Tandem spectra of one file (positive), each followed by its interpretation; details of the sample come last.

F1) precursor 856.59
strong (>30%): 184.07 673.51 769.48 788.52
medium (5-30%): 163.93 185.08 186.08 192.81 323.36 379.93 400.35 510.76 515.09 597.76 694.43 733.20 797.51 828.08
Best ion formula, uncertain: C50H83NO8P+. RT 1516 s.

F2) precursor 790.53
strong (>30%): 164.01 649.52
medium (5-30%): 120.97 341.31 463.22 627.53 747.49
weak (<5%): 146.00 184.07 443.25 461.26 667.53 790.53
Fragment formulas: 747.49 C41H73NaO8P+, 627.53 C41H71O4+, 341.31 C21H41O3+, 164.01 C2H8NNaO4P+. Ion C43H78NNaO8P+, likely [M+Na]+ of C43H78NO8P; structure open. RT 1530 s.

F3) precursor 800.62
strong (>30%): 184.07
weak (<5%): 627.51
Ion C45H87NO8P+, likely [M+H]+ of C45H86NO8P; structure open. RT 1544 s.

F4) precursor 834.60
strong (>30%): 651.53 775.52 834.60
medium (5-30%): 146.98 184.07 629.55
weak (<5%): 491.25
Fragments: 775.52 C43H77NaO8P+, 146.98 C2H5NaO4P+. Best ion formula, uncertain: C46H86NNaO8P+. RT 1545 s.

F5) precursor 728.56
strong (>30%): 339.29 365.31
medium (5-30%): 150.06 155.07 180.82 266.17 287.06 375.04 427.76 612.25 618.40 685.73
Main product ions: 339.29 C21H39O3+, 155.07 C8H11O3+. Best ion formula, uncertain: C41H79NO7P+. RT 1572 s.

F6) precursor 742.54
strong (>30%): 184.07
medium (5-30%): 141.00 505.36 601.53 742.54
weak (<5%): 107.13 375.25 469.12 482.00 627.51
Best ion formula, uncertain: C41H77NO8P+. RT 1576 s.

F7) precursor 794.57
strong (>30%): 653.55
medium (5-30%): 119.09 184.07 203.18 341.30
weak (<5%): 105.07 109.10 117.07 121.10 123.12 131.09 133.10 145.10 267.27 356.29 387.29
Assigned ions: 341.30 C21H41O3+, 203.18 C15H23+, 119.09 C9H11+, 109.10 C8H13+. Composition C45H81NO8P+; not identified further. RT 1582 s.

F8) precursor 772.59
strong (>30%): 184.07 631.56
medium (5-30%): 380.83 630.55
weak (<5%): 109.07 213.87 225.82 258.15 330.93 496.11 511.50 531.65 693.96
Best ion formula, uncertain: C43H83NO8P+. RT 1586 s.

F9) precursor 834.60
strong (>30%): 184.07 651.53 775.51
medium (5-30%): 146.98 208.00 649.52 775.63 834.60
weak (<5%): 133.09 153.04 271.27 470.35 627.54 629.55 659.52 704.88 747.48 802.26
Best ion formula, uncertain: C46H86NNaO8P+. RT 1593 s.

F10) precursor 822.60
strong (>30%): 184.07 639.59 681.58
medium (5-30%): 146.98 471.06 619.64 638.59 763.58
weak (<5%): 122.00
Composition C47H85NO8P+; not identified further. RT 1621 s.

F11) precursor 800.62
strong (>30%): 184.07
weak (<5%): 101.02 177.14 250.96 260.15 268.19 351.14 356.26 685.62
Ion C45H87NO8P+, likely [M+H]+ of C45H86NO8P; structure open. RT 1664 s.

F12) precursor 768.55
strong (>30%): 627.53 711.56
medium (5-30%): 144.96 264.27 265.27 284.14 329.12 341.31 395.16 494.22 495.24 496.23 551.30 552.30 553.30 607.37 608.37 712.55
Fragment formulas: 627.53 C41H71O4+, 341.31 C21H41O3+, 284.14 C21H18N+, 264.27 C18H34N+. Ion C43H79NO8P+, likely [M+H]+ of C43H78NO8P; structure open. RT 1717 s.

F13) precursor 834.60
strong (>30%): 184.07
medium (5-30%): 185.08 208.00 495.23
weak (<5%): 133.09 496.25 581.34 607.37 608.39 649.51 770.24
Likely the lipid PC 40:6 (C48H84NO8P, [M+H]+). RT 1738 s.

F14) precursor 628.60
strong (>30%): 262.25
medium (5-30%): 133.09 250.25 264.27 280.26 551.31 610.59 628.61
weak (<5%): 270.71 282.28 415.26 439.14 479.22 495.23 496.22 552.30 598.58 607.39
Peaks explained: 280.26 C18H34NO+, 262.25 C18H32N+. A weak lead: Cer 42:3;O2, C42H79NO3, [M+H-H2O]+. RT 1748 s.

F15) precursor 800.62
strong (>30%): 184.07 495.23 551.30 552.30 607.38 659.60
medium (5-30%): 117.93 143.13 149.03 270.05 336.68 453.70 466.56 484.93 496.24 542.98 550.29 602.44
Best ion formula, uncertain: C45H87NO8P+. RT 1750 s.

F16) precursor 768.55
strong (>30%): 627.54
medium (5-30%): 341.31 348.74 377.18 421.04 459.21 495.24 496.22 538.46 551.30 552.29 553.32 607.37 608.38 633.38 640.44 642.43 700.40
Fragments: 627.54 C41H71O4+, 341.31 C21H41O3+. Best ion formula, uncertain: C43H79NO8P+. RT 1774 s.

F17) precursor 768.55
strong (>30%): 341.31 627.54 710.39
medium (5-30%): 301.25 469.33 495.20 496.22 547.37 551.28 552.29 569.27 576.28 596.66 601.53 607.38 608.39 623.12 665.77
Best ion formula, uncertain: C43H79NO8P+. RT 1855 s.

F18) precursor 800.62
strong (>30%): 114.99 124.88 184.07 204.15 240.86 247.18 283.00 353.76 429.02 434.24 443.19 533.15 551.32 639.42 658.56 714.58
Best ion formula, uncertain: C45H87NO8P+. RT 1874 s.

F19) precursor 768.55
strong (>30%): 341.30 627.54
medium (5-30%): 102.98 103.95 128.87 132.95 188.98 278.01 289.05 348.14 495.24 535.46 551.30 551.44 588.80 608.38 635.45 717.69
Assigned ions: 627.54 C41H71O4+, 341.30 C21H41O3+, 278.01 C8H9NO8P+. Ion C43H79NO8P+, likely [M+H]+ of C43H78NO8P; structure open. RT 1965 s.

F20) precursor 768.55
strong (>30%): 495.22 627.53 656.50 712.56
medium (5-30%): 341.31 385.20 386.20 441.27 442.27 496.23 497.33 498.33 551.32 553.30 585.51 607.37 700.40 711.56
Fragment formulas: 627.53 C41H71O4+, 341.31 C21H41O3+. Likely the lipid PE 38:4 (C43H78NO8P, [M+H]+). RT 2012 s.

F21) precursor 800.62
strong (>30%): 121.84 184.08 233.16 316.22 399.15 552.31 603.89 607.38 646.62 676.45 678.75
Best ion formula, uncertain: C45H87NO8P+. RT 2025 s.

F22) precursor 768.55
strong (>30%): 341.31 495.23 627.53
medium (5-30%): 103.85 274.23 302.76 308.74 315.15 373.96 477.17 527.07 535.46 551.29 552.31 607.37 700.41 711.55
Composition C43H79NO8P+; not identified further. RT 2038 s.

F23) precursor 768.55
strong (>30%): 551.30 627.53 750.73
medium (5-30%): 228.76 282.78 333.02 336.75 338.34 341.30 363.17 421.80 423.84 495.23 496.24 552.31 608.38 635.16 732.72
Assigned ions: 627.53 C41H71O4+, 338.34 C22H44NO+. Best ion formula, uncertain: C43H79NO8P+. RT 2076 s.

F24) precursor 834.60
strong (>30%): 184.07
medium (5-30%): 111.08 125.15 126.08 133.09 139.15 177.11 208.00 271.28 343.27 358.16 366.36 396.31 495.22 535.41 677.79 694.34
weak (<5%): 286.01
Fragments: 286.01 C10H9NO7P+, 111.08 C7H11O+. Likely the lipid PC 40:6 (C48H84NO8P, [M+H]+). RT 2102 s.

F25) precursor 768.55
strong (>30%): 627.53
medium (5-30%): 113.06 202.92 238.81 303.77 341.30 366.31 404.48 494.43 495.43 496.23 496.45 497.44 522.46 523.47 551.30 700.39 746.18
Fragment formulas: 627.53 C41H71O4+, 341.30 C21H41O3+. Ion C43H79NO8P+, likely [M+H]+ of C43H78NO8P; structure open. RT 2111 s.

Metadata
Source: Mus musculus
Instrument: LTQ Orbitrap Velos
Study design: Lipid Data Analyzer software is evaluated for annotating lipid species and regio-isomers from LC-MS/MS data using HCD fragmentation on an Orbitrap Velos. Data include mouse liver lipid extracts and regio-isomeric diacylglycerol standards.
Run details: material: liver; method: positive mode HCD, inclusion list long gradient
Title: MetaboLights MTBLS462 - GNPS Lipid Data Analyzer: Novel lipid species and identification of regio-isomeric lipid species (HCD characterization and regioisomer detection)
